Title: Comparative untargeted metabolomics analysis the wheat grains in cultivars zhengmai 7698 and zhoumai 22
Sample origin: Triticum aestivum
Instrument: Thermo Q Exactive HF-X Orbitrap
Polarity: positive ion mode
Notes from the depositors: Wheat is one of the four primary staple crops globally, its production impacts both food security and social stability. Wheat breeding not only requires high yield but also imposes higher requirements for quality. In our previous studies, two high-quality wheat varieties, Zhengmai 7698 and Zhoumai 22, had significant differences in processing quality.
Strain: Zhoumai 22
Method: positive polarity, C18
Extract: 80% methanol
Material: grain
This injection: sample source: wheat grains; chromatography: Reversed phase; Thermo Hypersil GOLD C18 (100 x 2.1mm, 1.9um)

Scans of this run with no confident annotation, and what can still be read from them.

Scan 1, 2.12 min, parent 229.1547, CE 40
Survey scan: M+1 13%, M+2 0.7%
229.1544  1.00 <precursor>
142.0862  0.24 <C7H12NO2+ (C4H9NO lost)>
70.0658  0.16 <C4H8N+ pyrrolinium (proline/pyrrolidine immonium)>
60.0815  0.04 <C3H10N+ protonated trimethylamine>
58.0659  0.02 <C3H8N+ (C8H13NO3 lost)>
114.0553  0.02 <C5H8NO2+ (C6H13NO lost)>
124.0759  0.02 <C7H10NO+ (C4H11NO2 lost)>
170.0816  0.01 <C8H12NO3+ (C3H9N lost)>
114.0915  0.01 <C6H12NO+ (C5H9NO2 lost)>
ID: [M]+ of C11H21N2O3, probably Tmap, CC(C(=O)N1CCCC1C(=O)[O-])[N+](C)(C)C.
Candidates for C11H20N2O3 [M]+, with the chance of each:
- Tmap, CC(C(=O)N1CCCC1C(=O)[O-])[N+](C)(C)C 0.71
- something else 0.29

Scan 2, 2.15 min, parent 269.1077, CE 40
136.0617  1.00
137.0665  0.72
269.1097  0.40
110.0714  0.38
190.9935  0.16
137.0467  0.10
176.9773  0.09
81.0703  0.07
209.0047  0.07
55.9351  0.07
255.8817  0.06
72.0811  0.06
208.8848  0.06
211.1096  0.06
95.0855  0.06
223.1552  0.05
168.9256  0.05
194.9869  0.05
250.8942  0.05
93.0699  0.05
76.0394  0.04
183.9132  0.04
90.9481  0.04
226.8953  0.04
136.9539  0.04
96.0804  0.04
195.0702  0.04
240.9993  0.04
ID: Tentatively Adenosine, Nc1ncnc2c1ncn2C1OC(CO)C(O)C1O (C10H13N5O4, [M+H]+). What was isolated is the M+1 isotope of that ion. The spectrum may be mixed.

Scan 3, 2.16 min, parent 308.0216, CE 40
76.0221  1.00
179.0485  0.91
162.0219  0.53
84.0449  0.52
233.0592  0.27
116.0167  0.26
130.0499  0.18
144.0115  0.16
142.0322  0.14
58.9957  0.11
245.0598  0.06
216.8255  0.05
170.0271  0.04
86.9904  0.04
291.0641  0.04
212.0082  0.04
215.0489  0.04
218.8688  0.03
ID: Low-mass fragments fit 84.0449 C4H6NO+. No formula scored well. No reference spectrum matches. The spectrum may be mixed.

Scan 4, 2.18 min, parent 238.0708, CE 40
238.0712  1.00 <precursor>
192.0658  0.50 <C10H10NO3+ (CH2O2 lost)>
109.0288  0.48 <C6H5O2+ (C5H7NO3 lost)>
154.0496  0.29 <C7H8NO3+ (C4H4O2 lost)>
164.0704  0.26 <C9H10NO2+ (C2H2O3 lost)>
217.7618  0.15
81.0339  0.14 <C5H5O+ (C6H7NO4 lost)>
217.7836  0.13
84.0445  0.12 <C4H6NO+ (C7H6O4 lost)>
150.0548  0.09 <C8H8NO2+ (C3H4O3 lost)>
144.9587  0.09
55.9351  0.08
97.0289  0.07 <C5H5O2+ (C6H7NO3 lost)>
84.9602  0.07
143.9498  0.07
86.0603  0.07 <C4H8NO+ (C7H4O4 lost)>
133.9904  0.07
187.0027  0.06
113.0349  0.05
146.0593  0.05
180.2206  0.05
217.8081  0.05
58.0656  0.05 <C3H8N+ (C8H4O5 lost)>
99.0861  0.04
120.8486  0.04
72.9377  0.04
145.8917  0.04
ID: Tentative composition C11H12NO5+. The spectrum may be mixed.

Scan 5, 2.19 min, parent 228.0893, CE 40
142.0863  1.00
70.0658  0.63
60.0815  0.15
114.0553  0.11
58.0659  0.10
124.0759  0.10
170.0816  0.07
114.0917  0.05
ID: Low-mass fragments fit 124.0759 C7H10NO+, 114.0917 C6H12NO+, 70.0658 C4H8N+, 60.0815 C3H10N+, 58.0659 C3H8N+. Ranked ion formulas (unconfirmed): C7H18NO5S+ (94% of fragment height); C9H15N3O2P+ (94% of fragment height). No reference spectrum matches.

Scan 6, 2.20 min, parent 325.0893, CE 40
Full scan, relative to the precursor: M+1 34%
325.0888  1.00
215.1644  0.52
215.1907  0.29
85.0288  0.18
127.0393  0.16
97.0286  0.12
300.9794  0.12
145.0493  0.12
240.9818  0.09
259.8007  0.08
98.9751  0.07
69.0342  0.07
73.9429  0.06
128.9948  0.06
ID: Low-mass fragments fit 127.0393 C6H7O3+, 97.0286 C5H5O2+, 85.0288 C4H5O2+, 69.0342 C4H5O+. No formula scored well. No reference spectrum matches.

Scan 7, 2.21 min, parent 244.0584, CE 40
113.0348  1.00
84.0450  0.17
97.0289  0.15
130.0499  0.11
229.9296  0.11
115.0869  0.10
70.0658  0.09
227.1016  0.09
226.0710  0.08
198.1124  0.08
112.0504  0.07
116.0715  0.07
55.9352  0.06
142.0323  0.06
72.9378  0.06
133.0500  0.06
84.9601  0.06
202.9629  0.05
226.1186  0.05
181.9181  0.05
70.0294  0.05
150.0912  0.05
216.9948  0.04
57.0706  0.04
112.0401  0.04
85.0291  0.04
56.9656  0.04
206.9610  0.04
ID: Low-mass fragments fit 130.0499 C5H8NO3+, 116.0715 C5H10NO2+, 115.0869 C5H11N2O+, 113.0348 C4H5N2O2+, 112.0504 C4H6N3O+, 97.0289 C5H5O2+, 84.0450 C4H6NO+, 70.0658 C4H8N+. No formula scored well. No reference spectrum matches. The spectrum may be mixed.

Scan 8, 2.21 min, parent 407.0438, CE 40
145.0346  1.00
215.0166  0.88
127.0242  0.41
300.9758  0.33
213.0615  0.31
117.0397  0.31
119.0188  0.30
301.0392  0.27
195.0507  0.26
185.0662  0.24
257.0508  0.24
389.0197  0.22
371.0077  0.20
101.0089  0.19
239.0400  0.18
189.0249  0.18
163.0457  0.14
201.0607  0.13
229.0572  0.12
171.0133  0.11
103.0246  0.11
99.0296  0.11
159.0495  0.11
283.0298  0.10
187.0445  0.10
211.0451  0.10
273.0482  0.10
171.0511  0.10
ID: The ion is C12H16NaO14+. This ion alone may not settle the call. The spectrum may be mixed.

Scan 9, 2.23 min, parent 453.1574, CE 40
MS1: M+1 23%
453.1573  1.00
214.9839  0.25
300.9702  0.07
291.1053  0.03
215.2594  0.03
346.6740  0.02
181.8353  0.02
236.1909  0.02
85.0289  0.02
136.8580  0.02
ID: Losses from the precursor: C6H10O5 to 291.1053. Low-mass fragments fit 85.0289 C4H5O2+. No formula scored well. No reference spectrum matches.

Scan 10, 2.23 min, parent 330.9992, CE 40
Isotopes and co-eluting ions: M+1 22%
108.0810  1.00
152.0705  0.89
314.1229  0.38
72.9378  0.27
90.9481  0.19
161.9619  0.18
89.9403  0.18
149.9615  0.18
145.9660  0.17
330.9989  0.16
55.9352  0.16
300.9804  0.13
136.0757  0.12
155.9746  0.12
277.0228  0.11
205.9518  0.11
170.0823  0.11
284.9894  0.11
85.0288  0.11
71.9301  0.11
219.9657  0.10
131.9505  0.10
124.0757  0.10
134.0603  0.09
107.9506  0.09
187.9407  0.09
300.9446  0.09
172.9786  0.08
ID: Likely iron adduct ion: FeC10H13NO8+.

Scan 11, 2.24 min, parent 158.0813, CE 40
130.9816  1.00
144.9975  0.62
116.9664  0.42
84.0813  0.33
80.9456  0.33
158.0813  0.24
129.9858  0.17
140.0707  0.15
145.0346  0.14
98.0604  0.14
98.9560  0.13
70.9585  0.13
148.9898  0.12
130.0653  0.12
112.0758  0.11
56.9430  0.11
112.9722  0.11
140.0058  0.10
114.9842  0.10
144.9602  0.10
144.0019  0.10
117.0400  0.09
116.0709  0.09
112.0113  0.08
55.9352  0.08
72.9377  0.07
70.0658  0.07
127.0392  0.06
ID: Ion C7H12NO3+, likely [M+H]+ of C7H11NO3; structure open. Some main peaks are unassigned, so the spectrum may be mixed. The spectrum may be mixed.

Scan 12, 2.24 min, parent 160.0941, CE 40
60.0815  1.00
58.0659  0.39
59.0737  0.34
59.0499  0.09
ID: Low-mass fragments fit 60.0815 C3H10N+. No formula scored well. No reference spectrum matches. The spectrum may be mixed.

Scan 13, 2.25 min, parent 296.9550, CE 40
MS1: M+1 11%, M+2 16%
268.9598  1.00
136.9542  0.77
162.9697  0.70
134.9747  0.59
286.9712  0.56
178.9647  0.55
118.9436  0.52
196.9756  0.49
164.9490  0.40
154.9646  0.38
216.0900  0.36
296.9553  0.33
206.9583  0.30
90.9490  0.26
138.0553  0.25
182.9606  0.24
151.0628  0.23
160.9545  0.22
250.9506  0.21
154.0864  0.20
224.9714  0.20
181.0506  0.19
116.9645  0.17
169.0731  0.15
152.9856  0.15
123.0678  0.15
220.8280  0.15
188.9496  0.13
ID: Reads as inorganic or metal-containing ion.

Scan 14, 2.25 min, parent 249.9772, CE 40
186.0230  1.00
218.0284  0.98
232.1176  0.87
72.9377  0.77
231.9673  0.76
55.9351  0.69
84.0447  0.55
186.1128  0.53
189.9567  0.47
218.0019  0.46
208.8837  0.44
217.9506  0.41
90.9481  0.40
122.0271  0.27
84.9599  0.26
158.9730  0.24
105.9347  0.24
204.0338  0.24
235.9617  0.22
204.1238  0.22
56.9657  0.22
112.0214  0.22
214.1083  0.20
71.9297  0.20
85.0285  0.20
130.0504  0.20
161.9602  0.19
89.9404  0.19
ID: Likely iron adduct ion: FeC6H10O7+. The spectrum may be mixed.

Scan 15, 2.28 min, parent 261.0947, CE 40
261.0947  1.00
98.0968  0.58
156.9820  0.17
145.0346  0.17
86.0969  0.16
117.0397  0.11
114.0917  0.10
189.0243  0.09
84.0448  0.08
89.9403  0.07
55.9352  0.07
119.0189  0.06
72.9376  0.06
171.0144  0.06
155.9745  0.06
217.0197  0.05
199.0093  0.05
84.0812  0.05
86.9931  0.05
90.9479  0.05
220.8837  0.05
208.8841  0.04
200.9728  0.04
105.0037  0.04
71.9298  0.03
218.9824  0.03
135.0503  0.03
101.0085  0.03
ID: Low-mass fragments fit 114.0917 C6H12NO+, 98.0968 C6H12N+, 86.0969 C5H12N+, 84.0812 C5H10N+, 84.0448 C4H6NO+. No formula scored well. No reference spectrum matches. The spectrum may be mixed.
